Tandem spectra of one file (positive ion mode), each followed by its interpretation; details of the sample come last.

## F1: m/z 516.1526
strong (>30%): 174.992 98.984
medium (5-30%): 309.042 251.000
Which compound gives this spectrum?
Formula: undetermined. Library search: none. It comes off at 182 s.

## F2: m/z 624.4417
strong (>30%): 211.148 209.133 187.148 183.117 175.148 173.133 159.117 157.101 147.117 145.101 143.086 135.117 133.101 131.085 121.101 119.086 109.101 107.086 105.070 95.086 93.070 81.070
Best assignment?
Ion formula probably C42H58NO3+. It comes off at 359 s.
Assigned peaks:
  81.070: C6H9+
  93.070: C7H9+
  95.086: C7H11+
  105.070: C8H9+
  107.086: C8H11+
  109.101: C8H13+
  119.086: C9H11+
  121.101: C9H13+
  131.085: C10H11+
  133.101: C10H13+
  135.117: C10H15+
  143.086: C11H11+
  145.101: C11H13+
  147.117: C11H15+
  157.101: C12H13+
  159.117: C12H15+
  173.133: C13H17+
  175.148: C13H19+
  183.117: C14H15+
  187.148: C14H19+
  209.133: C16H17+
  211.148: C16H19+

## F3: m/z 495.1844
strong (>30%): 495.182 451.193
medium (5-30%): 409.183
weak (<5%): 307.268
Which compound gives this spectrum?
Ion formula probably C22H32NaO11+. It comes off at 156 s.
Assigned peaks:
  409.183: C19H30NaO8+ (C3H2O3 lost)
  451.193: C21H32NaO9+ (CO2 lost)
  495.182: C22H32NaO11+ precursor

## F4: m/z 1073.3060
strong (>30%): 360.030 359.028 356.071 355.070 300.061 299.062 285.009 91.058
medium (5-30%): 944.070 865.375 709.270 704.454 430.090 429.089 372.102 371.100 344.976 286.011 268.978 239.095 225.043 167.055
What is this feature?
Likely siloxane background ion. It comes off at 449 s.

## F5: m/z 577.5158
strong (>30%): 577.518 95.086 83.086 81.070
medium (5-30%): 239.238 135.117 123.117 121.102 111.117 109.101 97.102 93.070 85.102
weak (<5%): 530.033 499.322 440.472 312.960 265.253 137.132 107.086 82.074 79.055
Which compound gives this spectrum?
Tentative formulas, best first: C32H69N2O6+ 0.67. If C32H69N2O6+: peaks explained: 265.253 C18H33O+, 239.238 C16H31O+, 137.132 C10H17+, 135.117 C10H15+, 123.117 C9H15+, 121.102 C9H13+, 111.117 C8H15+, 109.101 C8H13+, 107.086 C8H11+, 97.102 C7H13+, 95.086 C7H11+, 93.070 C7H9+, 85.102 C6H13+, 83.086 C6H11+, 81.070 C6H9+, 79.055 C6H7+. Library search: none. It comes off at 327 s.

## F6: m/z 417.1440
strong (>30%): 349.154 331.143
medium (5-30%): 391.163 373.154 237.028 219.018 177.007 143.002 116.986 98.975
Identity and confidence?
Likely metal adduct ion. It comes off at 216 s.

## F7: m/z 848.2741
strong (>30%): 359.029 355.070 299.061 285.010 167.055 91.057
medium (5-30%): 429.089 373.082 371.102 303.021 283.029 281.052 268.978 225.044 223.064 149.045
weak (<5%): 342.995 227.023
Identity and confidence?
Likely siloxane background ion. It comes off at 418 s.

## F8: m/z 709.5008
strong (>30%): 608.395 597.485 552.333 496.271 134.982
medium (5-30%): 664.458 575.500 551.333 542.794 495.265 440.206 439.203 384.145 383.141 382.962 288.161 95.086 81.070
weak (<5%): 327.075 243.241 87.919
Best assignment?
By mass alone: 95.086 C7H11+, 81.070 C6H9+. Formula: undetermined. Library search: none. It comes off at 458 s.

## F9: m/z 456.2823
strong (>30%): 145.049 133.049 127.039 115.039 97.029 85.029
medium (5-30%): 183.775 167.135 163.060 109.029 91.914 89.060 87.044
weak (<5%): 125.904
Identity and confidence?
Tentatively CCCCCCCCOC1OC(COC2OC(C)C(O)C(O)C2O)C(O)C(O)C1O or a related isomer (C20H38O10, [M+NH4]+). It comes off at 203 s.
Assigned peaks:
  85.029: C4H5O2+
  87.044: C4H7O2+
  89.060: C4H9O2+
  97.029: C5H5O2+
  109.029: C6H5O2+
  115.039: C5H7O3+
  127.039: C6H7O3+
  133.049: C5H9O4+
  145.049: C6H9O4+
  163.060: C6H11O5+

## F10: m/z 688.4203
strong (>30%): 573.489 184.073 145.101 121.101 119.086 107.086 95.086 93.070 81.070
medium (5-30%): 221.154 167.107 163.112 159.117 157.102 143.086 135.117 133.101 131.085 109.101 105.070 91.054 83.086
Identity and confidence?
By mass alone: 163.112 C11H15O+, 159.117 C12H15+, 157.102 C12H13+, 145.101 C11H13+, 143.086 C11H11+, 135.117 C10H15+, 133.101 C10H13+, 131.085 C10H11+, 121.101 C9H13+, 119.086 C9H11+, 109.101 C8H13+, 107.086 C8H11+, 105.070 C8H9+, 95.086 C7H11+, 93.070 C7H9+, 91.054 C7H7+, 83.086 C6H11+, 81.070 C6H9+. Possible markers: 91.054 (benzyl or tropylium). Formula: undetermined. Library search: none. It comes off at 336 s.

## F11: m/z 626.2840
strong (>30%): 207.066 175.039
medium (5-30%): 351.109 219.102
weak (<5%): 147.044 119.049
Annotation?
Likely formula C30H40O13 ([M+NH4]+, ion C30H44NO13+). It comes off at 167 s.
Assigned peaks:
  119.049: C8H7O+
  147.044: C9H7O2+
  175.039: C10H7O3+
  207.066: C11H11O4+
  219.102: C13H15O3+
  351.109: C17H19O8+

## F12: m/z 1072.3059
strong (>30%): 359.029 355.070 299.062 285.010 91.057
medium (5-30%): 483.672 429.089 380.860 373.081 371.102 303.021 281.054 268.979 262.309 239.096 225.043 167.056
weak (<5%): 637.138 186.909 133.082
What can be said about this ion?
Likely siloxane background ion. It comes off at 447 s.

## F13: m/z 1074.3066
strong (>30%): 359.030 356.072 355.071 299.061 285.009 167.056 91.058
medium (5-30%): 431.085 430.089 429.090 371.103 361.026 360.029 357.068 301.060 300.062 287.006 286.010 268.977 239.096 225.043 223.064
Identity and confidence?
Likely siloxane background ion. It comes off at 446 s.

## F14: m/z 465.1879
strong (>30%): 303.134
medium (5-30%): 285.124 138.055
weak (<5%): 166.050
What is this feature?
Precursor loses C6H10O5 to 303.134, C6H12O6 to 285.124. Tentative formulas, best first: C22H29N2O9+ 0.69. The first would be C22H28N2O9 as [M+H]+. If C22H29N2O9+: fragments: 303.134 C16H19N2O4+, 285.124 C16H17N2O3+, 166.050 C8H8NO3+, 138.055 C7H8NO2+. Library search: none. It comes off at 169 s.

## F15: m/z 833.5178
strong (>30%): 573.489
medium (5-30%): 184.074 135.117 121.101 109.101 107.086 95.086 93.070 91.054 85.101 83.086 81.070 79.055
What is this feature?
Tentatively the lipid PI 34:3 (C43H77O13P, [M+H]+). It comes off at 315 s.
Assigned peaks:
  79.055: C6H7+
  81.070: C6H9+
  83.086: C6H11+
  85.101: C6H13+
  91.054: C7H7+
  93.070: C7H9+
  95.086: C7H11+
  107.086: C8H11+
  109.101: C8H13+
  121.101: C9H13+
  135.117: C10H15+
  184.074: C9H12O4+•
  573.489: C37H65O4+

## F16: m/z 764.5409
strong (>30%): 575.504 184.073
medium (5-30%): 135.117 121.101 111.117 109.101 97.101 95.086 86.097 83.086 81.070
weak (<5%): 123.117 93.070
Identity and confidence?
Ion formula probably C40H79NO10P+. It comes off at 332 s.
Assigned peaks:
  81.070: C6H9+
  83.086: C6H11+
  93.070: C7H9+
  95.086: C7H11+
  97.101: C7H13+
  109.101: C8H13+
  111.117: C8H15+
  121.101: C9H13+
  123.117: C9H15+
  135.117: C10H15+
  184.073: C5H15NO4P+
  575.504: C37H67O4+ (C3H12NO6P lost)

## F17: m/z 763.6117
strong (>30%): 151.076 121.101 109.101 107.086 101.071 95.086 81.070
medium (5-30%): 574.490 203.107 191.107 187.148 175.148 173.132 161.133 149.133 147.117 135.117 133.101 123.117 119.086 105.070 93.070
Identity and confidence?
By mass alone: 173.132 C13H17+, 161.133 C12H17+, 151.076 C9H11O2+, 149.133 C11H17+, 147.117 C11H15+, 135.117 C10H15+, 133.101 C10H13+, 123.117 C9H15+, 121.101 C9H13+, 119.086 C9H11+, 109.101 C8H13+, 107.086 C8H11+, 105.070 C8H9+, 101.071 C4H9N2O+, 95.086 C7H11+, 93.070 C7H9+, 81.070 C6H9+. Formula: undetermined. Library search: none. It comes off at 459 s.

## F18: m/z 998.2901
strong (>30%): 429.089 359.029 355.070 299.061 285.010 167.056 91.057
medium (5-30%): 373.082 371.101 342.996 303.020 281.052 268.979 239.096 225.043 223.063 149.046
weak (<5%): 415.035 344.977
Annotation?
Likely siloxane background ion. It comes off at 362 s.

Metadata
Organism or sample type: Cucumis melo (melon)
Mass spectrometer: Q Exactive
Sample metadata: material: leaves; time: 5 days; treatment: Bacillus subtilis 3610 alone
Title: bacterized leaves
